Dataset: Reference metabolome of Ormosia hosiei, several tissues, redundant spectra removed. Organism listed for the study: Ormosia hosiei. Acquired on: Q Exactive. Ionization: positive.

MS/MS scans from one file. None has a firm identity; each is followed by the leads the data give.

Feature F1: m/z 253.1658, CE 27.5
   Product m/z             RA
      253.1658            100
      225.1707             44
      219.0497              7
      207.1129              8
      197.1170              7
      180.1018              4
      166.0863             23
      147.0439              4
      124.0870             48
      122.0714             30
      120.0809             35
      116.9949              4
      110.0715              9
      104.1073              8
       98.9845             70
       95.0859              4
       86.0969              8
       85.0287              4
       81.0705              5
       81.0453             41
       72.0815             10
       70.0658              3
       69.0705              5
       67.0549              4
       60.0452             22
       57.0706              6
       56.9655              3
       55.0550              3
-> Best ion formula, uncertain: C12H21N4O2+. (p = 0.78).
Peaks:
m/z 253.1658 C12H21N4O2+ precursor
m/z 225.1707 C11H21N4O+ (CO lost)
m/z 207.1129 C11H15N2O2+ (CH6N2 lost)
m/z 197.1170 C9H15N3O2+•
m/z 180.1018 C10H14NO2+ (C2H7N3 lost)
m/z 166.0863 C9H12NO2+ (C3H9N3 lost)
m/z 124.0870 C6H10N3+
m/z 122.0714 C6H8N3+
m/z 120.0809 C8H10N+
m/z 110.0715 C5H8N3+
m/z 104.1073 C5H14NO+
m/z 95.0859 C7H11+
m/z 86.0969 C5H12N+
m/z 85.0287 C4H5O2+
m/z 81.0705 C6H9+
m/z 81.0453 C4H5N2+
m/z 72.0815 C4H10N+
m/z 70.0658 C4H8N+
m/z 69.0705 C5H9+
m/z 67.0549 C5H7+
m/z 60.0452 C2H6NO+
m/z 57.0706 C4H9+
m/z 55.0550 C4H7+

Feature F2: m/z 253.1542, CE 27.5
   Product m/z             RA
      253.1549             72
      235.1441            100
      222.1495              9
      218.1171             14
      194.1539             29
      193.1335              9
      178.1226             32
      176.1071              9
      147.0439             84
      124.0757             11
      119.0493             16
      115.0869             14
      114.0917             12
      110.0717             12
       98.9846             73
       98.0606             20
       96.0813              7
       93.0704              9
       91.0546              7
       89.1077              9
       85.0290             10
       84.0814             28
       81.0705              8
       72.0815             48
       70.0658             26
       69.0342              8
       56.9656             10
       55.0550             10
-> Best ion formula, uncertain: C13H21N2O3+. (p = 0.59).
Peaks:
m/z 253.1549 C13H21N2O3+ precursor
m/z 235.1441 C13H19N2O2+ (H2O lost)
m/z 218.1171 C13H16NO2+ (H2O + NH3 lost)
m/z 194.1539 C12H20NO+ (CHNO2 lost)
m/z 193.1335 C11H17N2O+ (C2H4O2 lost)
m/z 178.1226 C11H16NO+ (C2H5NO2 lost)
m/z 176.1071 C11H14NO+ (C2H7NO2 lost)
m/z 124.0757 C7H10NO+
m/z 119.0493 C8H7O+
m/z 115.0869 C5H11N2O+
m/z 114.0917 C6H12NO+
m/z 98.0606 C5H8NO+
m/z 96.0813 C6H10N+
m/z 93.0704 C7H9+
m/z 91.0546 C7H7+
m/z 89.1077 C4H13N2+
m/z 85.0290 C4H5O2+
m/z 84.0814 C5H10N+
m/z 81.0705 C6H9+
m/z 72.0815 C4H10N+
m/z 70.0658 C4H8N+
m/z 69.0342 C4H5O+
m/z 55.0550 C4H7+

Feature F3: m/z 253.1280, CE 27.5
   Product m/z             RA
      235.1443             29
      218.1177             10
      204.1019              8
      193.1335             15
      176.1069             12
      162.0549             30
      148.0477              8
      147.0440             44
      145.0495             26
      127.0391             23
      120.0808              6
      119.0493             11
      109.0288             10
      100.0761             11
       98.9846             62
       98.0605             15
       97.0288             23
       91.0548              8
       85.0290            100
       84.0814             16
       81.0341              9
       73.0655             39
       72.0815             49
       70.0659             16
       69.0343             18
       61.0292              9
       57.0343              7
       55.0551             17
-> Precursor loses C6H12O6 to 73.0655. By mass alone: 120.0808 C8H10N+, 109.0288 C6H5O2+, 100.0761 C5H10NO+, 98.0605 C5H8NO+, 97.0288 C5H5O2+, 91.0548 C7H7+, 85.0290 C4H5O2+, 84.0814 C5H10N+, 81.0341 C5H5O+. Possible markers: 84.0814 (lysine or pipecolate immonium). Formula: undetermined. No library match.

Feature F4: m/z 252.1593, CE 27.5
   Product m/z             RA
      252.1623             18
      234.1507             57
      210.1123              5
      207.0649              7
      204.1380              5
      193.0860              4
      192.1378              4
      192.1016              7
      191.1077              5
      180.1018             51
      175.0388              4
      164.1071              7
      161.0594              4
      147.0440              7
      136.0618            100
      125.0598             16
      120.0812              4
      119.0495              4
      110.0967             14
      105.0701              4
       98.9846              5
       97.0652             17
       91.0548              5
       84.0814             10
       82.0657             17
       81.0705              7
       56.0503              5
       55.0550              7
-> Ion C14H22NO3+, likely [M+H]+ of C14H21NO3; structure open.

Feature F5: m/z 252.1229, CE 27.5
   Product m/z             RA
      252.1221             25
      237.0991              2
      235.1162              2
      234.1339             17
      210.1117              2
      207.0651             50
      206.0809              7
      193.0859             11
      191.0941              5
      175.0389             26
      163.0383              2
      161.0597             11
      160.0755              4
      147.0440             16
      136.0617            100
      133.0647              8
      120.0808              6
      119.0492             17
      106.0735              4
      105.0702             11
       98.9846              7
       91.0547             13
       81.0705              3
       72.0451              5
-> Best ion formula, uncertain: C13H18NO4+. (p = 0.81).
Peaks:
m/z 252.1221 C13H18NO4+ precursor
m/z 207.0651 C11H11O4+ (C2H7N lost)
m/z 206.0809 C11H12NO3+ (C2H6O lost)
m/z 193.0859 C11H13O3+ (C2H5NO lost)
m/z 175.0389 C10H7O3+ (C3H11NO lost)
m/z 161.0597 C10H9O2+ (C3H9NO2 lost)
m/z 160.0755 C10H10NO+ (C3H8O3 lost)
m/z 147.0440 C9H7O2+
m/z 133.0647 C9H9O+
m/z 120.0808 C8H10N+
m/z 119.0492 C8H7O+
m/z 105.0702 C8H9+
m/z 91.0547 C7H7+
m/z 72.0451 C3H6NO+

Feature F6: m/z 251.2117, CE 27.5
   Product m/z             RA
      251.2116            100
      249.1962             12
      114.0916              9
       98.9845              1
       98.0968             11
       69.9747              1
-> Ion C15H27N2O+, likely [M+H]+ of C15H26N2O; structure open. (p = 0.75).
Chance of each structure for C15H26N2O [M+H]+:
spartein-5-ol, OC1CCCN2CC3CC(CN4CCCCC34)C12: 0.37
7,15-diazatetracyclo[7.7.1.02,7.010,15]heptadecan-4-ol, OC1CCN2CC3CC(CN4CCCCC34)C2C1: 0.09
4-Hydroxylupanine, OC1CCCC2C3CC(CN12)C1CCCCN1C3: 0.06
OC1CC2C3CCCCN3CC3CCCN(C1)C32 (in silico): 0.03
none of these: 0.45
Peaks:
m/z 251.2116 C15H27N2O+ precursor
m/z 114.0916 C6H12NO+
m/z 98.0968 C6H12N+

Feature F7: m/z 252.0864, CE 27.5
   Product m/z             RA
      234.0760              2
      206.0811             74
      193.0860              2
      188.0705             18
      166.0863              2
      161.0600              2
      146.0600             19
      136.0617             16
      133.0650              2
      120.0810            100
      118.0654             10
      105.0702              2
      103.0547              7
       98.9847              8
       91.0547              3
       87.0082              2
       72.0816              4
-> [M+H]+ of C12H13NO5, probably n-carboxyacetyl-d-phenylalanine, O=C(O)CC(=O)NC(Cc1ccccc1)C(=O)O. Class: Carboxylic acids and derivatives. (p = 0.74).
Chance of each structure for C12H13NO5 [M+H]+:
n-carboxyacetyl-d-phenylalanine, O=C(O)CC(=O)NC(Cc1ccccc1)C(=O)O: 0.74
none of these: 0.26
Peaks:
m/z 206.0811 C11H12NO3+ (CH2O2 lost)
m/z 188.0705 C11H10NO2+ (CH2O2 + H2O lost)
m/z 146.0600 C9H8NO+
m/z 120.0810 C8H10N+ phenylalanine immonium
m/z 118.0654 C8H8N+
m/z 103.0547 C8H7+
m/z 72.0816 C4H10N+

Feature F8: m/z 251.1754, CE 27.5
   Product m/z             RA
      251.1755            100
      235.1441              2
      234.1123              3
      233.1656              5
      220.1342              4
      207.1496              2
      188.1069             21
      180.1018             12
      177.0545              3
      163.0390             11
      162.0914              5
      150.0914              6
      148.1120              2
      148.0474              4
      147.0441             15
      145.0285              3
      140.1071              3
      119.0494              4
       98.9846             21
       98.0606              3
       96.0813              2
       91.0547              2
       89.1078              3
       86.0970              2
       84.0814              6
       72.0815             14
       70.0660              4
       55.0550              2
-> Best ion formula, uncertain: C14H23N2O2+. (p = 0.57).
Peaks:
m/z 251.1755 C14H23N2O2+ precursor
m/z 235.1441 C13H19N2O2+ (CH4 lost)
m/z 233.1656 C14H21N2O+ (H2O lost)
m/z 220.1342 C13H18NO2+ (CH5N lost)
m/z 207.1496 C12H19N2O+ (C2H4O lost)
m/z 188.1069 C12H14NO+ (C2H9NO lost)
m/z 180.1018 C10H14NO2+ (C4H9N lost)
m/z 162.0914 C10H12NO+ (C4H11NO lost)
m/z 150.0914 C9H12NO+
m/z 148.1120 C10H14N+
m/z 140.1071 C8H14NO+
m/z 119.0494 C8H7O+
m/z 98.0606 C5H8NO+
m/z 96.0813 C6H10N+
m/z 91.0547 C7H7+
m/z 89.1078 C4H13N2+
m/z 86.0970 C5H12N+
m/z 84.0814 C5H10N+
m/z 72.0815 C4H10N+
m/z 70.0660 C4H8N+
m/z 55.0550 C4H7+

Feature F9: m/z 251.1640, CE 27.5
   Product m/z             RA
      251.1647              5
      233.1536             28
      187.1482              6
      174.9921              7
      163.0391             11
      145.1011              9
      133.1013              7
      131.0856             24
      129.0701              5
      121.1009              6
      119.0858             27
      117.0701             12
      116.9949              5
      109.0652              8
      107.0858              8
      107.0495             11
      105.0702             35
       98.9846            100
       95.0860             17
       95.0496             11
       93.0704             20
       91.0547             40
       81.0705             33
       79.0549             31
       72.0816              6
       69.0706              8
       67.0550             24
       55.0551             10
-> The ion is C15H23O3+. (p = 1.00).
Peaks:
m/z 251.1647 C15H23O3+ precursor
m/z 233.1536 C15H21O2+ (H2O lost)
m/z 187.1482 C14H19+ (CH2O2 + H2O lost)
m/z 145.1011 C11H13+
m/z 133.1013 C10H13+
m/z 131.0856 C10H11+
m/z 129.0701 C10H9+
m/z 121.1009 C9H13+
m/z 119.0858 C9H11+
m/z 117.0701 C9H9+
m/z 109.0652 C7H9O+
m/z 107.0858 C8H11+
m/z 107.0495 C7H7O+
m/z 105.0702 C8H9+
m/z 95.0860 C7H11+
m/z 95.0496 C6H7O+
m/z 93.0704 C7H9+
m/z 91.0547 C7H7+
m/z 81.0705 C6H9+
m/z 79.0549 C6H7+
m/z 69.0706 C5H9+
m/z 67.0550 C5H7+
m/z 55.0551 C4H7+

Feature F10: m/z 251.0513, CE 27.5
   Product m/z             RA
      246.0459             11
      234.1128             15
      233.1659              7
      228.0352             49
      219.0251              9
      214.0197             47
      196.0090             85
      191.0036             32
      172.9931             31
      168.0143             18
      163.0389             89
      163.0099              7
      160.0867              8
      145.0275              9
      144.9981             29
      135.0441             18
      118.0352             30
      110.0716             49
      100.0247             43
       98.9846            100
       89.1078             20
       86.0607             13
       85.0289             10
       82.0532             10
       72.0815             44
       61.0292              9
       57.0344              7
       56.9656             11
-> By mass alone: 85.0289 C4H5O2+. Formula: undetermined. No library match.

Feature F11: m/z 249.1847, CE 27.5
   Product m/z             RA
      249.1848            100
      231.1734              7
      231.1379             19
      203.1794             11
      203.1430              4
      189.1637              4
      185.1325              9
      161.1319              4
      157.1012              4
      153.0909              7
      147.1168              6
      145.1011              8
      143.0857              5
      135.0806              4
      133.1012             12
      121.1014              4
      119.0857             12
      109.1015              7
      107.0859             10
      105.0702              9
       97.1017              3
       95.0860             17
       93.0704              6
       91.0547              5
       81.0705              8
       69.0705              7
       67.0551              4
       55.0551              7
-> The ion is C16H25O2+. (p = 1.00).
Peaks:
m/z 249.1848 C16H25O2+ precursor
m/z 203.1794 C15H23+ (CH2O2 lost)
m/z 203.1430 C14H19O+ (C2H6O lost)
m/z 189.1637 C14H21+ (C2H4O2 lost)
m/z 185.1325 C14H17+ (C2H8O2 lost)
m/z 161.1319 C12H17+ (C4H8O2 lost)
m/z 153.0909 C9H13O2+ (C7H12 lost)
m/z 147.1168 C11H15+
m/z 145.1011 C11H13+
m/z 135.0806 C9H11O+
m/z 133.1012 C10H13+
m/z 121.1014 C9H13+
m/z 119.0857 C9H11+
m/z 109.1015 C8H13+
m/z 107.0859 C8H11+
m/z 105.0702 C8H9+
m/z 97.1017 C7H13+
m/z 95.0860 C7H11+
m/z 93.0704 C7H9+
m/z 91.0547 C7H7+
m/z 81.0705 C6H9+
m/z 69.0705 C5H9+
m/z 67.0551 C5H7+
m/z 55.0551 C4H7+

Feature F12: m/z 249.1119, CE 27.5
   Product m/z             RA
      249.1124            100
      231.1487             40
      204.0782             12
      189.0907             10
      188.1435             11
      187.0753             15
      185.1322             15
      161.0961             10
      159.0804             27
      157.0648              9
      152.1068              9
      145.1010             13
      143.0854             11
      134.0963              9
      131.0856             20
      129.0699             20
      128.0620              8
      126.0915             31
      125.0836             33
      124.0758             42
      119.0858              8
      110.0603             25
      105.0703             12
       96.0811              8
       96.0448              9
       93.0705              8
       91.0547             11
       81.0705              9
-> Best ion formula, uncertain: C14H17O4+. (p = 0.83).
Chance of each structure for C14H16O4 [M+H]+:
Gelastatin B, CC=CC=CC=C1C=C(CCC(=O)O)C(=O)OC1: 0.07
C=C1C(=O)OC2CC(C)C3C=CC(=O)C3(O)CC12: 0.06
9alpha-Hydroxyfraxinellone, CC1=C2C(=O)OC(c3ccoc3)C2(C)CCC1O: 0.04
none of these: 0.83
Peaks:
m/z 249.1124 C14H17O4+ precursor
m/z 204.0782 C12H12O3+•
m/z 189.0907 C12H13O2+ (C2H4O2 lost)
m/z 187.0753 C12H11O2+ (C2H6O2 lost)
m/z 161.0961 C11H13O+ (C3H4O3 lost)
m/z 159.0804 C11H11O+ (C3H6O3 lost)
m/z 157.0648 C11H9O+ (C3H8O3 lost)
m/z 145.1010 C11H13+
m/z 143.0854 C11H11+
m/z 131.0856 C10H11+
m/z 129.0699 C10H9+
m/z 128.0620 C10H8+•
m/z 119.0858 C9H11+
m/z 105.0703 C8H9+
m/z 93.0705 C7H9+
m/z 91.0547 C7H7+
m/z 81.0705 C6H9+

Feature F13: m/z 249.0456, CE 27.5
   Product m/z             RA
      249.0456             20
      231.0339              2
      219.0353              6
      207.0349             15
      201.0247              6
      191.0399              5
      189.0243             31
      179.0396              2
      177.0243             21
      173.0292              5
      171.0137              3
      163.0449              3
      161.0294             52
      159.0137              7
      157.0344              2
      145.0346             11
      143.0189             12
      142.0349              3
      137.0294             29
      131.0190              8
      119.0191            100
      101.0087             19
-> Precursor loses C2H2O to 207.0349, C2H4O2 to 189.0243. Formula: undetermined. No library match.

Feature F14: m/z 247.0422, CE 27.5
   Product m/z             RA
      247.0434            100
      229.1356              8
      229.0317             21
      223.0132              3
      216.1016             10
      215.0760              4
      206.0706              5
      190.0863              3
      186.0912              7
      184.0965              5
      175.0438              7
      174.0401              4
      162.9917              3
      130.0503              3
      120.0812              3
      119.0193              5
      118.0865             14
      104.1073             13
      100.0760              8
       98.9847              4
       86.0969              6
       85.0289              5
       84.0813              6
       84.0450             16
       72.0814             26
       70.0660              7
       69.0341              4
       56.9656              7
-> Precursor loses H2O to 229.0317. By mass alone: 174.0401 C6H8NO5+, 85.0289 C4H5O2+, 69.0341 C4H5O+. Candidate ion formulas, none certain: C5H15N2O5S2+ (score 0.16, explains 53%). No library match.

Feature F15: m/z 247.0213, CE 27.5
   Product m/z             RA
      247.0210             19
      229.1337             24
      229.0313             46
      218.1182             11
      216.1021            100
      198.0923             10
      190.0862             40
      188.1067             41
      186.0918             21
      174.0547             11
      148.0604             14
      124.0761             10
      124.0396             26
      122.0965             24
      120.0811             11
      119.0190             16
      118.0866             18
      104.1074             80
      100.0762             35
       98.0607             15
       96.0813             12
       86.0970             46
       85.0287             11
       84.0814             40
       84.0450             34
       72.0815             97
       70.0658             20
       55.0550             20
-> By mass alone: 98.0607 C5H8NO+, 85.0287 C4H5O2+. Formula: undetermined. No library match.

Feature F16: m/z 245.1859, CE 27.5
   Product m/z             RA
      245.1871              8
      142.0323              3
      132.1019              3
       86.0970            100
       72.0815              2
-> Tentatively Leucylleucine, CC(C)CC(N)C(=O)NC(CC(C)C)C(=O)O or a related isomer (C12H24N2O3, [M+H]+). Class: Carboxylic acids and derivatives. (p = 0.55).
Chance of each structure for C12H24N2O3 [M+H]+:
Leucylleucine, CC(C)CC(N)C(=O)NC(CC(C)C)C(=O)O: 0.55
H-Leu-Ile-OH, CCC(C)C(NC(=O)C(N)CC(C)C)C(=O)O: 0.05
H-Ile-Leu-OH, CCC(C)C(N)C(=O)NC(CC(C)C)C(=O)O: 0.04
Isoleucylisoleucine, CCC(C)C(N)C(=O)NC(C(=O)O)C(C)CC: 0.03
none of these: 0.33
Peaks:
m/z 245.1871 C12H25N2O3+ precursor
m/z 86.0970 C5H12N+

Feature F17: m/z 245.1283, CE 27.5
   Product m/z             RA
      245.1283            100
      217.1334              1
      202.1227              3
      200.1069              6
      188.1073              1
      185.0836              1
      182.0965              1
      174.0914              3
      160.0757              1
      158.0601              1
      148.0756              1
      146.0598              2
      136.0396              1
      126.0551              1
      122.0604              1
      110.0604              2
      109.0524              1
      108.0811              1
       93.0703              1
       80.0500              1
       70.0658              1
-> Ion C14H17N2O2+, likely [M+H]+ of C14H16N2O2; structure open. (p = 0.86).
Peaks:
m/z 245.1283 C14H17N2O2+ precursor
m/z 217.1334 C13H17N2O+ (CO lost)
m/z 202.1227 C13H16NO+ (HNCO lost)
m/z 200.1069 C13H14NO+ (CH3NO lost)
m/z 188.1073 C12H14NO+ (C2H3NO lost)
m/z 182.0965 C13H12N+ (CH5NO2 lost)
m/z 174.0914 C11H12NO+ (C3H5NO lost)
m/z 160.0757 C10H10NO+ (C4H7NO lost)
m/z 158.0601 C10H8NO+ (C4H9NO lost)
m/z 148.0756 C9H10NO+ (C5H7NO lost)
m/z 146.0598 C9H8NO+ (C5H9NO lost)
m/z 136.0396 C7H6NO2+
m/z 126.0551 C6H8NO2+
m/z 122.0604 C7H8NO+
m/z 110.0604 C6H8NO+
m/z 108.0811 C7H10N+
m/z 93.0703 C7H9+
m/z 80.0500 C5H6N+
m/z 70.0658 C4H8N+

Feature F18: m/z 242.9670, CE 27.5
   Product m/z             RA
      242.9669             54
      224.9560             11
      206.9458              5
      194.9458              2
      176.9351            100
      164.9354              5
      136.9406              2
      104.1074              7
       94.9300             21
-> Reads as inorganic or metal-containing ion. (p = 0.80)

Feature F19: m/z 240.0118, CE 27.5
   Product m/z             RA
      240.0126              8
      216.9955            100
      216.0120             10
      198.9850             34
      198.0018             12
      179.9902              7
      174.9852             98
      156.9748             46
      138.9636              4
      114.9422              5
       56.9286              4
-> Reads as inorganic or metal-containing ion. (p = 0.80)
